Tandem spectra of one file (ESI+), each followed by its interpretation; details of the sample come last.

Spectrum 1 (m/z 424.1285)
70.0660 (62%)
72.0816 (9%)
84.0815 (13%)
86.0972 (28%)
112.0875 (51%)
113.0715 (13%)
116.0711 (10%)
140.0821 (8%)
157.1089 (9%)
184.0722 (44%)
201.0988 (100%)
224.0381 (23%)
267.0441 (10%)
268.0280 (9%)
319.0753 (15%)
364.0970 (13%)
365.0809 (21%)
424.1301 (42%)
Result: Fragments with one fitting formula: 157.1089 C6H13N4O+, 140.0821 C6H10N3O+, 116.0711 C5H10NO2+, 113.0715 C5H9N2O+, 112.0875 C5H10N3+, 86.0972 C5H12N+, 84.0815 C5H10N+, 72.0816 C4H10N+, 70.0660 C4H8N+. Possible markers: 70.0660 (proline immonium). Tentative formulas, best first: C17H22N5O6S+, score 0.35; C20H19ClN7O2+, score 0.09. It comes off at 9.2 min.

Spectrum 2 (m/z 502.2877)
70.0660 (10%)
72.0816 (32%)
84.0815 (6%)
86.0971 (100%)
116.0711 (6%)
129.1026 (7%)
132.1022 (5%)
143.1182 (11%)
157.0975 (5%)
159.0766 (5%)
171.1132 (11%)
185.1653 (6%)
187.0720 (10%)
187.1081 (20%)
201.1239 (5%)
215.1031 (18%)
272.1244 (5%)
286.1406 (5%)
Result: Ion C22H40N5O8+, likely [M+H]+ of C22H39N5O8; structure open. A better scan would help confirm this. Confidence 0.89. It comes off at 9.2 min.
Fragment ions: 286.1406 C12H20N3O5+; 272.1244 C11H18N3O5+; 215.1031 C9H15N2O4+; 201.1239 C9H17N2O3+; 187.1081 C8H15N2O3+; 187.0720 C7H11N2O4+; 185.1653 C10H21N2O+; 171.1132 C8H15N2O2+; 159.0766 C6H11N2O3+; 157.0975 C7H13N2O2+; 143.1182 C7H15N2O+; 132.1022 C6H14NO2+; 129.1026 C6H13N2O+; 116.0711 C5H10NO2+; 86.0971 C5H12N+; 84.0815 C5H10N+; 72.0816 C4H10N+; 70.0660 C4H8N+

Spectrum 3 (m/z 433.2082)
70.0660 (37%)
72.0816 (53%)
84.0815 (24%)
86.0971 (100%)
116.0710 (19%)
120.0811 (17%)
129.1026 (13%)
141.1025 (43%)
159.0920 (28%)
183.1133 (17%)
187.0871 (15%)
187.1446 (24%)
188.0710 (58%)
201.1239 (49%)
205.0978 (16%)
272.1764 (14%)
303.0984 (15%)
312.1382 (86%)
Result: Tentatively CC(C)C(N)C(=O)NC(CCC(=O)O)C(=O)NC(Cc1c[nH]c2ccccc12)C(=O)O or a related isomer (C21H28N4O6, [M+H]+). Confidence 0.52. It comes off at 9.2 min.
Fragment ions: 303.0984 C15H15N2O5+; 272.1764 C16H22N3O+; 205.0978 C11H13N2O2+; 201.1239 C9H17N2O3+; 188.0710 C11H10NO2+; 187.1446 C9H19N2O2+; 187.0871 C11H11N2O+; 183.1133 C9H15N2O2+; 159.0920 C10H11N2+; 141.1025 C7H13N2O+; 129.1026 C6H13N2O+; 120.0811 C8H10N+; 116.0710 C5H10NO2+; 86.0971 C5H12N+; 84.0815 C5H10N+; 72.0816 C4H10N+; 70.0660 C4H8N+
Structure candidates for C21H28N4O6 [M+H]+, most likely first: CC(C)C(N)C(=O)NC(CCC(=O)O)C(=O)NC(Cc1c[nH]c2ccccc12)C(=O)O: 17%; CC(C)C(NC(=O)C(N)CCC(=O)O)C(=O)NC(Cc1c[nH]c2ccccc12)C(=O)O: 7%; something else: 76%

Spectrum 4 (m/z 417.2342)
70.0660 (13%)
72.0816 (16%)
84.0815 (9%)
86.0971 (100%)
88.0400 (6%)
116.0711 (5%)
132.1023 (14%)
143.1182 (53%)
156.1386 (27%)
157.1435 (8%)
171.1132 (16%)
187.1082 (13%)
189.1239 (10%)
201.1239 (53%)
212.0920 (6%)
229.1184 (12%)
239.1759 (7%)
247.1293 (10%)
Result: Ion C18H33N4O7+, likely [M+H]+ of C18H32N4O7; structure open. Likely class: Polypeptides. A better scan would help confirm this. Confidence 0.90. It comes off at 9.2 min.
Fragment ions: 247.1293 C10H19N2O5+; 239.1759 C13H23N2O2+; 229.1184 C10H17N2O4+; 212.0920 C10H14NO4+; 201.1239 C9H17N2O3+; 189.1239 C8H17N2O3+; 187.1082 C8H15N2O3+; 171.1132 C8H15N2O2+; 156.1386 C9H18NO+; 143.1182 C7H15N2O+; 132.1023 C6H14NO2+; 116.0711 C5H10NO2+; 88.0400 C3H6NO2+; 86.0971 C5H12N+; 84.0815 C5H10N+; 72.0816 C4H10N+; 70.0660 C4H8N+

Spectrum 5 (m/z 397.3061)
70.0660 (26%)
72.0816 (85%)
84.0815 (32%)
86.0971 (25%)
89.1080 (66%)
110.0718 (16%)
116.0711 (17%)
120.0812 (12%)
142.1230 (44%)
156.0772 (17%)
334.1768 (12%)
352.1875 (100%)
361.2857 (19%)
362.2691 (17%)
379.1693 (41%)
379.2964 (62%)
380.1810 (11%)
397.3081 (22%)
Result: Ion C22H41N2O4+, likely [M+H]+ of C22H40N2O4; structure open. Confidence 0.80. It comes off at 9.2 min.
Fragment ions: 397.3081 C22H41N2O4+ (precursor); 379.2964 C22H39N2O3+ (H2O lost); 362.2691 C22H36NO3+ (H2O + NH3 lost); 361.2857 C22H37N2O2+ (2 H2O lost); 142.1230 C8H16NO+; 120.0812 C8H10N+; 116.0711 C5H10NO2+; 89.1080 C4H13N2+; 86.0971 C5H12N+; 84.0815 C5H10N+; 72.0816 C4H10N+; 70.0660 C4H8N+

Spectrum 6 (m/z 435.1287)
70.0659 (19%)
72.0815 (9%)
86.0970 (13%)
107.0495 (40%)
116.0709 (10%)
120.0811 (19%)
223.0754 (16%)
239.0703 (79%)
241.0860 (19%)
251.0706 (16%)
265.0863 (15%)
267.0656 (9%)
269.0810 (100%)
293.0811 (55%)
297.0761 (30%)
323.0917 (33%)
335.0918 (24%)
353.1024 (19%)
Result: Fragments with one fitting formula: 120.0811 C8H10N+, 116.0709 C5H10NO2+, 86.0970 C5H12N+, 72.0815 C4H10N+, 70.0659 C4H8N+. Possible markers: 120.0811 (phenylalanine immonium), 70.0659 (proline immonium). Tentative formulas, best first: C15H24N4O9P+, score 0.10. It comes off at 9.2 min.

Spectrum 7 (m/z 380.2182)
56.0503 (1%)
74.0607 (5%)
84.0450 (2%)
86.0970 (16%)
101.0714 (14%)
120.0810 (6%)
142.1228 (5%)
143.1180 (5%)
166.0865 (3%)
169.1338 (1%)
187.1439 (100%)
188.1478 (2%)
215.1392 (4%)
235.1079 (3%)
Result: Ion C19H30N3O5+, likely [M+H]+ of C19H29N3O5; structure open. It comes off at 9.2 min.

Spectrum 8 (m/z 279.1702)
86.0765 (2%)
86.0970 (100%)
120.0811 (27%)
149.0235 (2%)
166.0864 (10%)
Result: Tentatively H-Leu-Phe-OH, CC(C)CC(N)C(=O)NC(Cc1ccccc1)C(=O)O or a related isomer (C15H22N2O3, [M+H]+). Likely class: Carboxylic acids and derivatives. Confidence 0.53. It comes off at 9.2 min.
Fragment ions: 166.0864 C9H12NO2+; 120.0811 C8H10N+; 86.0970 C5H12N+
Structure candidates for C15H22N2O3 [M+H]+, most likely first: H-Leu-Phe-OH, CC(C)CC(N)C(=O)NC(Cc1ccccc1)C(=O)O: 53%; H-Ile-Phe, CCC(C)C(N)C(=O)NC(Cc1ccccc1)C(=O)O: 6%; something else: 41%

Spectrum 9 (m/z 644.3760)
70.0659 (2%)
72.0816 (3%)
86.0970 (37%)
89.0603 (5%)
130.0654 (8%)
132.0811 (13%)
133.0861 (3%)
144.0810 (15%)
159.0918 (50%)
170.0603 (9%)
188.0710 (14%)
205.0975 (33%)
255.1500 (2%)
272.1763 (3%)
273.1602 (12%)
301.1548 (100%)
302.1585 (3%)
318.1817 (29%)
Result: Fragments with one fitting formula: 159.0918 C10H11N2+, 144.0810 C10H10N+, 132.0811 C9H10N+, 130.0654 C9H8N+, 89.0603 C4H9O2+, 86.0970 C5H12N+. Possible markers: 159.0918 (tryptophan immonium), 86.0970 (leucine or isoleucine immonium). It comes off at 9.2 min.

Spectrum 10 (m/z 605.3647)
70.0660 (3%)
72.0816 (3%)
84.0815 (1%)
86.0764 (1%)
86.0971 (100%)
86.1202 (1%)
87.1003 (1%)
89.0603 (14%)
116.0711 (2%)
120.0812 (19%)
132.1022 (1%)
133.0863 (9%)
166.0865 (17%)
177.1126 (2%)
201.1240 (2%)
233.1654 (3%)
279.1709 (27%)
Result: Fragments with one fitting formula: 120.0812 C8H10N+, 89.0603 C4H9O2+, 86.0971 C5H12N+. Possible markers: 120.0812 (phenylalanine immonium), 86.0971 (leucine or isoleucine immonium). Tentative formulas, best first: C29H53N2O11+, score 0.20. It comes off at 9.2 min.

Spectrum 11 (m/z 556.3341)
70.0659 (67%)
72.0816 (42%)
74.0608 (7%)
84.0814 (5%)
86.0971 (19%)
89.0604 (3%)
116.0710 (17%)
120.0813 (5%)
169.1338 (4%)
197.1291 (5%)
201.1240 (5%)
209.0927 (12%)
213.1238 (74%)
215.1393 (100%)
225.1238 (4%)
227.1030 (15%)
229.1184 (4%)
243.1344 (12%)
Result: Tentative composition C26H46N5O8+. Confidence 0.85. It comes off at 9.2 min.
Fragment ions: 243.1344 C11H19N2O4+; 227.1030 C10H15N2O4+; 215.1393 C10H19N2O3+; 213.1238 C10H17N2O3+; 209.0927 C10H13N2O3+; 201.1240 C9H17N2O3+; 197.1291 C10H17N2O2+; 120.0813 C8H10N+; 116.0710 C5H10NO2+; 86.0971 C5H12N+; 84.0814 C5H10N+; 74.0608 C3H8NO+; 72.0816 C4H10N+; 70.0659 C4H8N+

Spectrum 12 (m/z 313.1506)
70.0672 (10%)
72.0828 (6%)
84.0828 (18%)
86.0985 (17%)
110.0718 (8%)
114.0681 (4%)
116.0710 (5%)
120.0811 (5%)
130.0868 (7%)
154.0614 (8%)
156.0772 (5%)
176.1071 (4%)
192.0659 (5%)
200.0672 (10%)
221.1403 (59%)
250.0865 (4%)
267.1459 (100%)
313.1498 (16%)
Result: Tentative composition C13H21N4O5+. Likely class: Carboxylic acids and derivatives. Confidence 0.68. It comes off at 9.2 min.
Fragment ions: 313.1498 C13H21N4O5+ (precursor); 267.1459 C12H19N4O3+ (CH2O2 lost); 200.0672 C7H10N3O4+; 192.0659 C10H10NO3+; 156.0772 C6H10N3O2+; 154.0614 C6H8N3O2+; 130.0868 C6H12NO2+; 120.0811 C8H10N+; 116.0710 C5H10NO2+; 110.0718 C5H8N3+

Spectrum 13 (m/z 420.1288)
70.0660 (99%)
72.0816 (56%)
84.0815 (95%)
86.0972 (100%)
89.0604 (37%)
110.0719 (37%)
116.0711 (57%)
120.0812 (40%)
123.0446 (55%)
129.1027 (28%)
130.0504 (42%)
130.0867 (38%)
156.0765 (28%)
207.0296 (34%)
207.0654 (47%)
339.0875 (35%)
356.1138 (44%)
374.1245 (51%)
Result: Losses from the precursor: CH2O2 to 374.1245, CH2O2 + H2O to 356.1138. Fragments with one fitting formula: 130.0504 C5H8NO3+, 120.0812 C8H10N+, 116.0711 C5H10NO2+, 110.0719 C5H8N3+, 89.0604 C4H9O2+, 86.0972 C5H12N+, 84.0815 C5H10N+, 72.0816 C4H10N+, 70.0660 C4H8N+. Possible markers: 120.0812 (phenylalanine immonium), 110.0719 (histidine immonium), 89.0604 (polyethylene glycol unit). Tentative formulas, best first: C14H23N5O8P+, score 0.22. It comes off at 9.2 min.

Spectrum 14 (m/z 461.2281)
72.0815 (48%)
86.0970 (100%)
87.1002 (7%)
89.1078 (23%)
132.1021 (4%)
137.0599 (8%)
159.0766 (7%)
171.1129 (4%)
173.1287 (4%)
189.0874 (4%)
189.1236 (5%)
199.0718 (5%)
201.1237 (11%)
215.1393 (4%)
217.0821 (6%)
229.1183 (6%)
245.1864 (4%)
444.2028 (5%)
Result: Tentative formulas, best first: C24H33N2O7+, score 0.56. Under C24H33N2O7+: assigned ions: 444.2028 C24H30NO7+, 245.1864 C12H25N2O3+, 229.1183 C10H17N2O4+, 217.0821 C8H13N2O5+, 201.1237 C9H17N2O3+, 199.0718 C8H11N2O4+, 189.1236 C8H17N2O3+, 173.1287 C8H17N2O2+, 171.1129 C8H15N2O2+, 159.0766 C6H11N2O3+, 137.0599 C8H9O2+, 132.1021 C6H14NO2+, 89.1078 C4H13N2+, 86.0970 C5H12N+, 72.0815 C4H10N+. It comes off at 9.2 min.

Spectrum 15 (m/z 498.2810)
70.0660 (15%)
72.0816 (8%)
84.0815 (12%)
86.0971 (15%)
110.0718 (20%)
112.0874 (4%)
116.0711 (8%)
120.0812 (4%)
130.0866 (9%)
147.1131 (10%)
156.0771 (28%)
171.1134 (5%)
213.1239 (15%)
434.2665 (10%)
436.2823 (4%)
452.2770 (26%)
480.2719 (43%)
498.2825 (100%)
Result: Tentative composition C24H40N3O8+. A better scan would help confirm this. Confidence 0.73. It comes off at 9.2 min.
Fragment ions: 498.2825 C24H40N3O8+ (precursor); 480.2719 C24H38N3O7+ (H2O lost); 452.2770 C23H38N3O6+ (CH2O2 lost); 436.2823 C23H38N3O5+ (CH2O3 lost); 434.2665 C23H36N3O5+ (CH2O2 + H2O lost); 213.1239 C10H17N2O3+; 171.1134 C8H15N2O2+; 156.0771 C6H10N3O2+; 147.1131 C6H15N2O2+; 130.0866 C6H12NO2+; 120.0812 C8H10N+; 116.0711 C5H10NO2+; 112.0874 C5H10N3+; 110.0718 C5H8N3+; 86.0971 C5H12N+; 84.0815 C5H10N+; 72.0816 C4H10N+; 70.0660 C4H8N+

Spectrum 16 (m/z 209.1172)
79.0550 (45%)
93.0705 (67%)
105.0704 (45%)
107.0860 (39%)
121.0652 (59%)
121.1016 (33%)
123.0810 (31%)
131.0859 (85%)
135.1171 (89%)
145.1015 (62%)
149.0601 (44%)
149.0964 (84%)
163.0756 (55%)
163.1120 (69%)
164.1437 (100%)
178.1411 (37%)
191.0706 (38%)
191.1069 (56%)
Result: Losses from the precursor: CH2O2 to 163.1120, C2H4O2 to 149.0964, CH2O2 + H2O to 145.1015, C2H2O3 to 135.1171. Fragments with one fitting formula: 145.1015 C11H13+, 135.1171 C10H15+, 131.0859 C10H11+, 123.0810 C8H11O+, 121.1016 C9H13+, 107.0860 C8H11+, 105.0704 C8H9+, 93.0705 C7H9+, 79.0550 C6H7+. It comes off at 9.3 min.

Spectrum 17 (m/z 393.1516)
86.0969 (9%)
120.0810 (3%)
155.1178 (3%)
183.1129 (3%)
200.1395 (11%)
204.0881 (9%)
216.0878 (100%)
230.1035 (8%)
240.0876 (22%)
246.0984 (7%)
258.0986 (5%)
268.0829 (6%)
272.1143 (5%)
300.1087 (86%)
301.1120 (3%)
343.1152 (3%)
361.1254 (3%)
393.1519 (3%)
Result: [M+H]+ of C16H20N6O6; best candidate, uncertain: COC(=O)NC(C(=O)OC)C(O)Cc1c(C)nc2n(C)c3nc[nH]c3c(=O)n12. Confidence 0.66. It comes off at 9.3 min.
Fragment ions: 393.1519 C16H21N6O6+ (precursor); 300.1087 C11H16N4O6+•; 240.0876 C11H14NO5+; 216.0878 C9H14NO5+; 86.0969 C5H12N+
Structure candidates for C16H20N6O6 [M+H]+, most likely first: COC(=O)NC(C(=O)OC)C(O)Cc1c(C)nc2n(C)c3nc[nH]c3c(=O)n12: 66%; COC(=O)NC(CC(O)c1c(C)nc2n(C)c3nc[nH]c3c(=O)n12)C(=O)OC (in silico): 3%; something else: 31%

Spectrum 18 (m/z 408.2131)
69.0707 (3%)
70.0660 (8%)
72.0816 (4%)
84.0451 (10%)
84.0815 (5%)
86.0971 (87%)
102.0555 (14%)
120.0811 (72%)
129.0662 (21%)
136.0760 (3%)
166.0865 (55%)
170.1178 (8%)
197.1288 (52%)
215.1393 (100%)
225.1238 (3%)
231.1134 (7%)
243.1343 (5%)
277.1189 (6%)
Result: Tentatively Glu-Ile-Phe, CCC(C)C(NC(=O)C(N)CCC(=O)O)C(=O)NC(Cc1ccccc1)C(=O)O or a related isomer (C20H29N3O6, [M+H]+). Confidence 0.53. It comes off at 9.3 min.
Fragment ions: 277.1189 C14H17N2O4+; 243.1343 C11H19N2O4+; 231.1134 C13H15N2O2+; 215.1393 C10H19N2O3+; 197.1288 C10H17N2O2+; 170.1178 C9H16NO2+; 166.0865 C9H12NO2+; 129.0662 C5H9N2O2+; 120.0811 C8H10N+; 102.0555 C4H8NO2+; 86.0971 C5H12N+; 84.0815 C5H10N+; 84.0451 C4H6NO+; 70.0660 C4H8N+
Structure candidates for C20H29N3O6 [M+H]+, most likely first: Glu-Leu-Phe, CC(C)CC(NC(=O)C(N)CCC(=O)O)C(=O)NC(Cc1ccccc1)C(=O)O: 30%; Glu-Ile-Phe, CCC(C)C(NC(=O)C(N)CCC(=O)O)C(=O)NC(Cc1ccccc1)C(=O)O: 28%; something else: 42%

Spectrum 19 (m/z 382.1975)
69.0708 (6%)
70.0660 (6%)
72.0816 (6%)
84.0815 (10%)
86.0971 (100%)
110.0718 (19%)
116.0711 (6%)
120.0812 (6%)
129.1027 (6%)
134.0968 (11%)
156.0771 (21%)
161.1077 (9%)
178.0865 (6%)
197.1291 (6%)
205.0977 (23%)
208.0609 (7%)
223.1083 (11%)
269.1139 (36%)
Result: Tentative composition C18H28N3O6+. Confidence 0.63. It comes off at 9.3 min.
Fragment ions: 269.1139 C12H17N2O5+; 223.1083 C11H15N2O3+; 208.0609 C10H10NO4+; 205.0977 C11H13N2O2+; 197.1291 C10H17N2O2+; 178.0865 C10H12NO2+; 161.1077 C10H13N2+; 156.0771 C6H10N3O2+; 134.0968 C9H12N+; 129.1027 C6H13N2O+; 120.0812 C8H10N+; 116.0711 C5H10NO2+; 110.0718 C5H8N3+; 86.0971 C5H12N+; 84.0815 C5H10N+; 72.0816 C4H10N+; 70.0660 C4H8N+; 69.0708 C5H9+

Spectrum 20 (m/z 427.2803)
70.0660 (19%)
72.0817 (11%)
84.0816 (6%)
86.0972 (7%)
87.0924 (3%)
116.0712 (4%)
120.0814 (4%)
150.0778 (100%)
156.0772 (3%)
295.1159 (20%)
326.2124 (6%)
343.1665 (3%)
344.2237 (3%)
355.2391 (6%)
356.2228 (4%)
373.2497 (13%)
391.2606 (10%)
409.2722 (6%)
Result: Tentative composition C22H39N2O6+. A better scan would help confirm this. It comes off at 9.3 min.

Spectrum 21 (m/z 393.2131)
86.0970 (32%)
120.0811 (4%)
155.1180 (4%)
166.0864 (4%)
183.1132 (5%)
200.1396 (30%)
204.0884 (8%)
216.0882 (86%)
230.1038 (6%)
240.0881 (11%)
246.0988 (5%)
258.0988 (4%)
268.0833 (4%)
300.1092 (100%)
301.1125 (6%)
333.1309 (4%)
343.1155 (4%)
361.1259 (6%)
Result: The ion is C19H29N4O5+. Confidence 0.95. It comes off at 9.3 min.
Fragment ions: 240.0881 C11H14NO5+; 230.1038 C10H16NO5+; 216.0882 C9H14NO5+; 204.0884 C8H14NO5+; 200.1396 C9H18N3O2+; 183.1132 C9H15N2O2+; 155.1180 C8H15N2O+; 86.0970 C5H12N+

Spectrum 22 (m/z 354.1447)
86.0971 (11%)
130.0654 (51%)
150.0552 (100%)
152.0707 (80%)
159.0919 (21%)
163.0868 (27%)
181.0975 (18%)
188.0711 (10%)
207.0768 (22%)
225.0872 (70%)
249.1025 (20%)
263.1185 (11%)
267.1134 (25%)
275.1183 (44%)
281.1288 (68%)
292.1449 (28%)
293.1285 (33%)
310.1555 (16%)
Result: Ion C19H20N3O4+, likely [M+H]+ of C19H19N3O4; structure open. Confidence 0.86. It comes off at 9.3 min.
Fragment ions: 310.1555 C18H20N3O2+ (CO2 lost); 293.1285 C18H17N2O2+ (CH3NO2 lost); 292.1449 C18H18N3O+ (CH2O3 lost); 281.1288 C17H17N2O2+ (C2H3NO2 lost); 275.1183 C18H15N2O+ (CH5NO3 lost); 267.1134 C16H15N2O2+ (C3H5NO2 lost); 263.1185 C17H15N2O+ (C2H5NO3 lost); 249.1025 C16H13N2O+; 225.0872 C10H13N2O4+; 207.0768 C10H11N2O3+; 188.0711 C11H10NO2+; 181.0975 C9H13N2O2+; 163.0868 C9H11N2O+; 159.0919 C10H11N2+; 152.0707 C8H10NO2+; 150.0552 C8H8NO2+; 130.0654 C9H8N+; 86.0971 C5H12N+
Structure candidates for C19H19N3O4 [M+H]+, most likely first: Cc1ncc(CO)c(C2NC(C(=O)O)Cc3c2[nH]c2ccccc32)c1O: 46%; Cc1ncc(CO)c(C=NC(Cc2c[nH]c3ccccc23)C(=O)O)c1O: 9%; O=C(O)C1=CC(=CC=NC(Cc2c[nH]c3ccccc23)C(=O)O)CCN1: 3%; something else: 42%

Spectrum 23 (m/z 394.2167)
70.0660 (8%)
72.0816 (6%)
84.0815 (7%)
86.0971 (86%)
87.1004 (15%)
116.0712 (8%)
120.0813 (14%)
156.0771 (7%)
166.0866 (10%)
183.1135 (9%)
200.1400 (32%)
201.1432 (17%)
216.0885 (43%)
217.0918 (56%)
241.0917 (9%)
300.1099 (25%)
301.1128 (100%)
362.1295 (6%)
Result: Tentative composition C19H29N4O5+. What was isolated is the M+1 isotope of that ion. It comes off at 9.3 min.

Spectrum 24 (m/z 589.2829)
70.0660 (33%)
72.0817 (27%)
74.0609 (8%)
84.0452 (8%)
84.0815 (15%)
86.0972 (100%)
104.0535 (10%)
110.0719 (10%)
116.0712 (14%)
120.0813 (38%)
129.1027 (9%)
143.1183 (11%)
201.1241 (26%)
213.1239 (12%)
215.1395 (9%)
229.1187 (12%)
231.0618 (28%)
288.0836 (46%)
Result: Tentative composition C24H41N6O11+. The call may need more than this one scan. Confidence 0.55. It comes off at 9.3 min.
Fragment ions: 231.0618 C8H11N2O6+; 229.1187 C10H17N2O4+; 215.1395 C10H19N2O3+; 213.1239 C10H17N2O3+; 201.1241 C9H17N2O3+; 143.1183 C7H15N2O+; 129.1027 C6H13N2O+; 120.0813 C8H10N+; 116.0712 C5H10NO2+; 110.0719 C5H8N3+; 86.0972 C5H12N+; 84.0815 C5H10N+; 84.0452 C4H6NO+; 74.0609 C3H8NO+; 72.0817 C4H10N+; 70.0660 C4H8N+

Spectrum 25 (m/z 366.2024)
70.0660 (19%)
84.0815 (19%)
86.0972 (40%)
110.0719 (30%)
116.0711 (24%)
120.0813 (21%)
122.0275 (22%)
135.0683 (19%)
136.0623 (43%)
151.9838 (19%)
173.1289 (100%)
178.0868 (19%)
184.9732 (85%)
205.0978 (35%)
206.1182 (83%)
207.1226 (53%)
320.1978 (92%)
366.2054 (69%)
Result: Ion C18H28N3O5+, likely [M+H]+ of C18H27N3O5; structure open. Confidence 0.76. It comes off at 9.3 min.
Fragment ions: 366.2054 C18H28N3O5+ (precursor); 320.1978 C17H26N3O3+ (CH2O2 lost); 206.1182 C12H16NO2+; 205.0978 C11H13N2O2+; 178.0868 C10H12NO2+; 173.1289 C8H17N2O2+; 135.0683 C8H9NO+•; 120.0813 C8H10N+; 116.0711 C5H10NO2+; 110.0719 C5H8N3+; 86.0972 C5H12N+; 84.0815 C5H10N+; 70.0660 C4H8N+

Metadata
Sample origin: Mus musculus
Mass spectrometer: Q-Exactive
Study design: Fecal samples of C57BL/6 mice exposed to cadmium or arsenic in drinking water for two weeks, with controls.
Medium: drinking water
Method: nanoLC Q-Exactive positive DDA
Strain: C57BL/6
Time: 2 weeks exposure
Material: feces
Dataset: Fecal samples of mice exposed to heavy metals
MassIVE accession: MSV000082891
